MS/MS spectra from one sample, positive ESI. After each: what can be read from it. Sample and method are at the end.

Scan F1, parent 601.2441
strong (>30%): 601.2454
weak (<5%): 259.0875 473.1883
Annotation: Ion formula probably C26H42NaO14+. This ion alone may not settle the call. Observed at 310 s.

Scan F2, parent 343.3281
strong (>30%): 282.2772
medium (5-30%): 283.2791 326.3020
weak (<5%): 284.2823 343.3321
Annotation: Likely formula C20H42N2O2 ([M+H]+, ion C20H43N2O2+). Observed at 439 s.
Chance of each structure for C20H42N2O2 [M+H]+: N-[2-(2-hydroxyethylamino)ethyl]hexadecanamide, CCCCCCCCCCCCCCCC(=O)NCCNCCO (30%); CCCCCCCCCCCCCCCC(=O)N(CCN)CCO (in silico) (9%); none of these (61%)
Assigned peaks: 282.2772 = C18H36NO+; 326.3020 = C20H40NO2+; 343.3321 = C20H43N2O2+ precursor

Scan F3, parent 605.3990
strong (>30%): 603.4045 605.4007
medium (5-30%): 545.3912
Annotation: Ion formula probably C30H62KO9+. This ion alone may not settle the call. Observed at 561 s.

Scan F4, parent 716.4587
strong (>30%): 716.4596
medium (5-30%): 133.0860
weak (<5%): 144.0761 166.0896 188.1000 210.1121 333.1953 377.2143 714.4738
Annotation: Ion formula probably C34H70NO12S+. This scan alone may not settle the call. Observed at 578 s.
Assigned peaks: 133.0860 = C6H13O3+; 166.0896 = C6H16NO2S+; 210.1121 = C11H16NO3+; 716.4596 = C34H70NO12S+ precursor

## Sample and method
Species named by the depositors: Homo sapiens
MS platform: maXis
Material: child mattress dust
Health: no asthma
Study: Mattress Dust
Tags: asthma
